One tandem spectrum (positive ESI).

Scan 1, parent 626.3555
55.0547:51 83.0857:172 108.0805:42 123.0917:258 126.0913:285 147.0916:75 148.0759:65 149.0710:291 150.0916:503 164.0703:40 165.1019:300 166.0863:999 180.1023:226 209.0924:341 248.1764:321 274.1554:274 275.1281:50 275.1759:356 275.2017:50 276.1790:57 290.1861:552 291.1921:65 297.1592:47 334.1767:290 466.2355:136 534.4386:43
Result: Best ion formula, uncertain: C33H48N5O7+. This ion alone may not settle the call. (p = 0.53). Elutes at 230 s.
Peaks:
- 55.0547 C4H7+
- 83.0857 C6H11+
- 108.0805 C7H10N+
- 123.0917 C7H11N2+
- 126.0913 C7H12NO+
- 147.0916 C9H11N2+
- 148.0759 C9H10NO+
- 149.0710 C8H9N2O+
- 150.0916 C9H12NO+
- 164.0703 C9H10NO2+
- 165.1019 C9H13N2O+
- 166.0863 C9H12NO2+
- 180.1023 C10H14NO2+
- 209.0924 C10H13N2O3+
- 248.1764 C14H22N3O+
- 274.1554 C15H20N3O2+
- 275.1759 C16H23N2O2+
- 275.2017 C18H27O2+
- 290.1861 C16H24N3O2+
- 297.1592 C18H21N2O2+
- 334.1767 C17H24N3O4+

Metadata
Organism: Rattus norvegicus
Instrument: Q Exactive
Sample: material: feces
Data set: ONR RatStudy
